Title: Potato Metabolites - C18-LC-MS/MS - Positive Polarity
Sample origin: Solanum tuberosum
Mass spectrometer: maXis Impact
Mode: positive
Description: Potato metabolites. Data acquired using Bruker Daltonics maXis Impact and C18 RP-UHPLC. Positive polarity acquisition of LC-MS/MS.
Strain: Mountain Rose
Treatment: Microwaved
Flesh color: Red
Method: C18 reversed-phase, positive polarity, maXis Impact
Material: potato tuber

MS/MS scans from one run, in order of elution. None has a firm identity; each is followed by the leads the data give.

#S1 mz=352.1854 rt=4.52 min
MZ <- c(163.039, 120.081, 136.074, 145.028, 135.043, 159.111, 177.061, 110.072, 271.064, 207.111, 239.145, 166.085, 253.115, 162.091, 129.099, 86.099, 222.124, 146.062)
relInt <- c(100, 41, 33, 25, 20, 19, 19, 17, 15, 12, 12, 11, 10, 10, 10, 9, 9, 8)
Ion C17H26N3O5+, likely [M+H]+ of C17H25N3O5; structure open. A better scan would help confirm this. (p = 0.74).
Possible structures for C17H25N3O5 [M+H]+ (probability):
  Val-Ser-Phe, CC(C)C(N)C(=O)NC(CO)C(=O)NC(Cc1ccccc1)C(=O)O: 0.10
  Ser-Val-Phe, CC(C)C(NC(=O)C(N)CO)C(=O)NC(Cc1ccccc1)C(=O)O: 0.08
  Phe-Ser-Val, CC(C)C(NC(=O)C(CO)NC(=O)C(N)Cc1ccccc1)C(=O)O: 0.04
  CCCC(N)C(=O)NC(CO)C(=O)NC(Cc1ccccc1)C(=O)O (in silico): 0.03
  none of these: 0.75
Assigned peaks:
  110.072 C5H8N3+
  120.081 C8H10N+
  135.043 C8H7O2+
  145.028 C9H5O2+
  162.091 C10H12NO+ (C7H14N2O4 lost)
  163.039 C9H7O3+ (C8H19N3O2 lost)
  207.111 C11H15N2O2+ (C6H11NO3 lost)
  222.124 C11H16N3O2+ (C6H10O3 lost)

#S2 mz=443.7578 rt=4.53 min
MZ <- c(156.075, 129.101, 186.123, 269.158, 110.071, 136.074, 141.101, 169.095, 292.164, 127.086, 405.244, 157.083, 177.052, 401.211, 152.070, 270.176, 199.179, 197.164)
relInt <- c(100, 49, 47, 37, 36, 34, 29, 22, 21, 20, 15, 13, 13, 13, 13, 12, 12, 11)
Low-mass fragments fit 110.071 C5H8N3+. Often a marker: 110.071 (histidine immonium); isomers are possible.

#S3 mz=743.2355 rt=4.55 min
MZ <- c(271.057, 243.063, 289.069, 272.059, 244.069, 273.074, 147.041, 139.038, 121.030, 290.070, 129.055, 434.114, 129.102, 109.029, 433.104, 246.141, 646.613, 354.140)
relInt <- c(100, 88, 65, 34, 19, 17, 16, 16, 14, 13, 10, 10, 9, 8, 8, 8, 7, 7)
Best ion formula, uncertain: C33H43O19+. A better scan would help confirm this.

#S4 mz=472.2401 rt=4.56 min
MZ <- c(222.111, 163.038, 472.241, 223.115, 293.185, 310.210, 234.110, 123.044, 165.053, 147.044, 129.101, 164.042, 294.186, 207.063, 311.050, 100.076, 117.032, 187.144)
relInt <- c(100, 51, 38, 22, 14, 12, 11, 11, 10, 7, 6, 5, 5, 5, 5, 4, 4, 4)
Tentatively O=C(C=Cc1ccc(O)c(O)c1)NCCCCNCCCNC(=O)CCc1ccc(O)c(O)c1 (C25H33N3O6, [M+H]+). (p = 0.53).
Possible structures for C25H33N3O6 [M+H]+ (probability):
  O=C(C=Cc1ccc(O)c(O)c1)NCCCCNCCCNC(=O)CCc1ccc(O)c(O)c1: 0.53
  none of these: 0.47
Assigned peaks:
  100.076 C5H10NO+
  123.044 C7H7O2+
  129.101 C6H13N2O+
  147.044 C9H7O2+
  163.038 C9H7O3+
  165.053 C7H7N3O2+•
  293.185 C16H25N2O3+ (C9H9NO3 lost)
  294.186 C20H24NO+ (C5H10N2O5 lost)
  472.241 C25H34N3O6+ (precursor)

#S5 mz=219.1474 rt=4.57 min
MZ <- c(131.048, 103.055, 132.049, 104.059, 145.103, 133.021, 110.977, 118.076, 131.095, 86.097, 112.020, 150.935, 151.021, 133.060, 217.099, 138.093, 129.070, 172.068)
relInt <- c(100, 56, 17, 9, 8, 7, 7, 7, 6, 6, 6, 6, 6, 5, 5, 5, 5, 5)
Low-mass fragments fit 129.070 C10H9+, 86.097 C5H12N+.

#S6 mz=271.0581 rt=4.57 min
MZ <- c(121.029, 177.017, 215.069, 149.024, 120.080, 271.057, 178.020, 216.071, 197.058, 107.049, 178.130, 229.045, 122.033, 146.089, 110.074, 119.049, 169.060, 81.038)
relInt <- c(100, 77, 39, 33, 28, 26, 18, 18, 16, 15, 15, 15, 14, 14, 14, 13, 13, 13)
Losses from the precursor: C2H2O3 to 197.058. Low-mass fragments fit 120.080 C8H10N+. Often a marker: 120.080 (phenylalanine immonium); isomers are possible.

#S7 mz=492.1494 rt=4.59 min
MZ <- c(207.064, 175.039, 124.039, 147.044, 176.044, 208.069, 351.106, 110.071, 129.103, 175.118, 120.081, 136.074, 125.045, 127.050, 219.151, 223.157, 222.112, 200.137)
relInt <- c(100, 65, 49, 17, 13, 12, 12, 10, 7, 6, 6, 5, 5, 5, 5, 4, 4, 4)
Ion C23H26NO11+, likely [M+H]+ of C23H25NO11; structure open. Likely class: Cinnamic acids and derivatives. (p = 0.89).
Possible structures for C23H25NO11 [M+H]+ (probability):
  COc1cc(C=CC(=O)OCC2OC(OC(=O)c3cccnc3)C(O)C(O)C2O)cc(OC)c1O (in silico): 0.22
  none of these: 0.78
Assigned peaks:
  120.081 C8H10N+
  124.039 C6H6NO2+
  147.044 C9H7O2+
  175.039 C10H7O3+
  207.064 C11H11O4+
  222.112 C12H16NO3+
  351.106 C17H19O8+ (C6H7NO3 lost)

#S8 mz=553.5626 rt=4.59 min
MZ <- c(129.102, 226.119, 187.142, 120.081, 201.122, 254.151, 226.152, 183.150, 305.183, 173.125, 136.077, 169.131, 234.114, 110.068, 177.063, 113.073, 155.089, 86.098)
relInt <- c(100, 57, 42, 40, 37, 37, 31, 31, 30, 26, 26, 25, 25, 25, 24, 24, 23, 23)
Low-mass fragments fit 136.077 C8H10NO+, 120.081 C8H10N+. Often a marker: 136.077 (tyrosine immonium), 120.081 (phenylalanine immonium); isomers are possible.

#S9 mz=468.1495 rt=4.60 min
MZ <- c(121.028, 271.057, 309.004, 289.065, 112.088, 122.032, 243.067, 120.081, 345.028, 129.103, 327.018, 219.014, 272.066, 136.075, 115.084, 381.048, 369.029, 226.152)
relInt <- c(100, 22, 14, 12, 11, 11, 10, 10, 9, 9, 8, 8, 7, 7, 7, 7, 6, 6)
Best ion formula, uncertain: C21H26NO11+. (p = 0.85).
Assigned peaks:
  121.028 C7H5O2+
  219.014 C7H7O8+
  243.067 C17H9NO+•
  381.048 C16H13O11+ (C5H13N lost)

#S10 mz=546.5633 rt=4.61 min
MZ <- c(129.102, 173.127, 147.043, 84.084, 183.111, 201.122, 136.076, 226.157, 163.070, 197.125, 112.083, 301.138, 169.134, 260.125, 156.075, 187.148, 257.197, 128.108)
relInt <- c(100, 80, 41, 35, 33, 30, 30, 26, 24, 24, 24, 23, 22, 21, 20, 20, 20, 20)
Low-mass fragments fit 169.134 C9H17N2O+, 136.076 C8H10NO+, 128.108 C7H14NO+. Often a marker: 136.076 (tyrosine immonium); isomers are possible.

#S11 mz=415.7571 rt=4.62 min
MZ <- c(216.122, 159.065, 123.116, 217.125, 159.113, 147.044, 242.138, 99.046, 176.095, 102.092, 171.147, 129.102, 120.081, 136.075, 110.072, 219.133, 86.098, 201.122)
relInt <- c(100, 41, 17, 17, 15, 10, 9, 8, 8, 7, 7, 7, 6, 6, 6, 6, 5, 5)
Low-mass fragments fit 123.116 C9H15+, 120.081 C8H10N+, 102.092 C5H12NO+.

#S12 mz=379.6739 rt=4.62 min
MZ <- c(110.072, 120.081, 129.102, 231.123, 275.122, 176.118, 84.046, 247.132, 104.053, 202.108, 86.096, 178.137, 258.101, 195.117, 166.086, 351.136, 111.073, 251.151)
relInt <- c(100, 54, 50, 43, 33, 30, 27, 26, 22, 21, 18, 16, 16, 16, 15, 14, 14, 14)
Low-mass fragments fit 120.081 C8H10N+, 86.096 C5H12N+. Often a marker: 120.081 (phenylalanine immonium), 86.096 (leucine or isoleucine immonium); isomers are possible.

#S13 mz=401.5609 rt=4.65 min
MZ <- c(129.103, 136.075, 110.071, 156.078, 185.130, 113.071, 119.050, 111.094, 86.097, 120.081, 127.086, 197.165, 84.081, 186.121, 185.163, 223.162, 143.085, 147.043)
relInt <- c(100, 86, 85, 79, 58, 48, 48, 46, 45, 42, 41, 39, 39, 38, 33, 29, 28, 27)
Low-mass fragments fit 143.085 C11H11+, 129.103 C6H13N2O+, 120.081 C8H10N+, 113.071 C5H9N2O+, 86.097 C5H12N+, 84.081 C5H10N+. Often a marker: 120.081 (phenylalanine immonium), 86.097 (leucine or isoleucine immonium), 84.081 (lysine or pipecolate immonium); isomers are possible.

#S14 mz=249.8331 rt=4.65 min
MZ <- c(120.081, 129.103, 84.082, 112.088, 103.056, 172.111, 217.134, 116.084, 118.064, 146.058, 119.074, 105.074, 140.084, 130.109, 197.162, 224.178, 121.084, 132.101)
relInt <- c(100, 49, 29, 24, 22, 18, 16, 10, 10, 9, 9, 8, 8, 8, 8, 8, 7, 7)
Unknown.

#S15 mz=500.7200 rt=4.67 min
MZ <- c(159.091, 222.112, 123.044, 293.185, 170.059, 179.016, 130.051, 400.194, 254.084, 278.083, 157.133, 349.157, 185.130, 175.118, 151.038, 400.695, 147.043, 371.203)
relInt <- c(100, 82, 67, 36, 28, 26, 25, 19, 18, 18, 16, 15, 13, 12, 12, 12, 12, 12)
Low-mass fragments fit 159.091 C10H11N2+. Often a marker: 159.091 (tryptophan immonium); isomers are possible.

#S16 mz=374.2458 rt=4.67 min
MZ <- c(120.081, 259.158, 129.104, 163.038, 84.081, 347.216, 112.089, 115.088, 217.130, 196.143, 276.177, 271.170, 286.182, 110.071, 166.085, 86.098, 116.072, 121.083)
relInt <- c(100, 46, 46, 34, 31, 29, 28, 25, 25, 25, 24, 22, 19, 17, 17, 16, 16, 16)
Low-mass fragments fit 120.081 C8H10N+, 84.081 C5H10N+. Often a marker: 120.081 (phenylalanine immonium), 84.081 (lysine or pipecolate immonium); isomers are possible.

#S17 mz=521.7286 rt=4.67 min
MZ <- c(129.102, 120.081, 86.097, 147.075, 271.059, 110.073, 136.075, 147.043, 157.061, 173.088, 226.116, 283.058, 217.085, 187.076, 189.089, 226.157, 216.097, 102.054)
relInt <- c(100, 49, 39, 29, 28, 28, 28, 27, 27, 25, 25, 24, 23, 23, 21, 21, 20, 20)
Low-mass fragments fit 157.061 C6H9N2O3+, 147.075 C5H11N2O3+, 120.081 C8H10N+, 102.054 C4H8NO2+, 86.097 C5H12N+. Often a marker: 120.081 (phenylalanine immonium), 86.097 (leucine or isoleucine immonium); isomers are possible.

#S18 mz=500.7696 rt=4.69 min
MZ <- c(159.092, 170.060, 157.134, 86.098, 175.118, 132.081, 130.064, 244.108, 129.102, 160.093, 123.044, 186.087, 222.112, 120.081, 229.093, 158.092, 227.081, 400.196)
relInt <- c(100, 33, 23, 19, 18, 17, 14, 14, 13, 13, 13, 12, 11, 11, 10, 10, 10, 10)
Low-mass fragments fit 159.092 C10H11N2+, 158.092 C6H12N3O2+, 157.134 C8H17N2O+, 132.081 C9H10N+, 123.044 C7H7O2+, 120.081 C8H10N+. Often a marker: 159.092 (tryptophan immonium); isomers are possible.

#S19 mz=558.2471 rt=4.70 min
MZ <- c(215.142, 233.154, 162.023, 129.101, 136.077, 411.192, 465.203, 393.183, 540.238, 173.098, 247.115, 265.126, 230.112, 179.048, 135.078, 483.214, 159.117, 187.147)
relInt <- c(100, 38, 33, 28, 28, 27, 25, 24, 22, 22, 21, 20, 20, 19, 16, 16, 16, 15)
Best ion formula, uncertain: C25H40N3O9S+. Likely class: Carboxylic acids and derivatives. (p = 0.56).
Assigned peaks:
  129.101 C6H13N2O+
  136.077 C8H10NO+
  159.117 C12H15+
  162.023 C5H8NO3S+
  187.147 C14H19+
  233.154 C15H21O2+
  247.115 C15H19OS+
  411.192 C23H27N2O5+ (C2H13NO4S lost)
  465.203 C23H33N2O6S+ (C2H7NO3 lost)
  483.214 C23H35N2O7S+ (C2H5NO2 lost)
  540.238 C25H38N3O8S+ (H2O lost)

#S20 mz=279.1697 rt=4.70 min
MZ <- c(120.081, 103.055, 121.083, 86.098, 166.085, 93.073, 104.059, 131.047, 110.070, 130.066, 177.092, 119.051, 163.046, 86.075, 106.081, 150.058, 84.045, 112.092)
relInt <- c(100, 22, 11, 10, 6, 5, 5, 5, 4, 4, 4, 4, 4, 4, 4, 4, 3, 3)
Tentatively Phenylalanylisoleucine, CCC(C)C(NC(=O)C(N)Cc1ccccc1)C(=O)O or a related isomer (C15H22N2O3, [M+H]+). (p = 0.58).
Possible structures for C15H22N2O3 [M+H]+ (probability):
  Phenylalanylisoleucine, CCC(C)C(NC(=O)C(N)Cc1ccccc1)C(=O)O: 0.14
  H-Phe-Leu-OH, CC(C)CC(NC(=O)C(N)Cc1ccccc1)C(=O)O: 0.14
  none of these: 0.72
Assigned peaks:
  103.055 C8H7+ (C7H16N2O3 lost)
  120.081 C8H10N+ (C7H13NO3 lost)
  130.066 C9H8N+ (C6H15NO3 lost)

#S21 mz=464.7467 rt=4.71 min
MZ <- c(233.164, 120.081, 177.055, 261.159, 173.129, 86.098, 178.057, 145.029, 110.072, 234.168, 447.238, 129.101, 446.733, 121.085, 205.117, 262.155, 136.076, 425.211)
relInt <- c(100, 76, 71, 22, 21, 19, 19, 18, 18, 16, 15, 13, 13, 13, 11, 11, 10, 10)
Low-mass fragments fit 136.076 C8H10NO+, 120.081 C8H10N+. Often a marker: 120.081 (phenylalanine immonium); isomers are possible.

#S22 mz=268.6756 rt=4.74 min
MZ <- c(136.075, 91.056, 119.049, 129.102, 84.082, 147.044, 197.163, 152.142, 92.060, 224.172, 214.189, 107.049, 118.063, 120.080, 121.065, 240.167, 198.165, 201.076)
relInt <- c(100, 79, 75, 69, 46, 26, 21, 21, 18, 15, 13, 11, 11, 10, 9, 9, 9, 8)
Unknown.

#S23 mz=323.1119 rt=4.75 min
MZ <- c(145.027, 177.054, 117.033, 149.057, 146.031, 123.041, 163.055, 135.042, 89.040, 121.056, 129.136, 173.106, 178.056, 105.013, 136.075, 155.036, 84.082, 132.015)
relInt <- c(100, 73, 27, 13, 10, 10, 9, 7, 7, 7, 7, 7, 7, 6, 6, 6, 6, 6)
Ion C16H19O7+, likely [M+H]+ of C16H18O7; structure open. Likely class: Cinnamic acids and derivatives. (p = 0.84).
Assigned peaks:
  117.033 C8H5O+
  145.027 C9H5O2+ (C7H14O5 lost)
  177.054 C10H9O3+ (C6H10O4 lost)

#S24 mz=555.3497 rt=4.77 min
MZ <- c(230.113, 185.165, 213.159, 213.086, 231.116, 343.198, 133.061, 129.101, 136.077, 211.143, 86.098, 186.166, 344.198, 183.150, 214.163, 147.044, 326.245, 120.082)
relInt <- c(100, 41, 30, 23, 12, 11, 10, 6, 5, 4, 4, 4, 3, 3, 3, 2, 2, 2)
Ion C26H47N6O7+, likely [M+H]+ of C26H46N6O7; structure open. (p = 0.87).
Assigned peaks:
  133.061 C4H9N2O3+
  136.077 C8H10NO+
  185.165 C10H21N2O+
  213.086 C9H13N2O4+
  213.159 C11H21N2O2+
  230.113 C9H16N3O4+
  343.198 C15H27N4O5+

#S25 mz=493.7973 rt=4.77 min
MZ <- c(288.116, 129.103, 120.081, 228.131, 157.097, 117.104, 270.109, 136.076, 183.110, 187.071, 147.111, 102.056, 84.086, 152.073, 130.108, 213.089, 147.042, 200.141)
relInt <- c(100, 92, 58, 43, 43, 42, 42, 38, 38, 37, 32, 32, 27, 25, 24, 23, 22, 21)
Low-mass fragments fit 136.076 C8H10NO+, 129.103 C6H13N2O+, 120.081 C8H10N+. Often a marker: 136.076 (tyrosine immonium), 120.081 (phenylalanine immonium); isomers are possible.
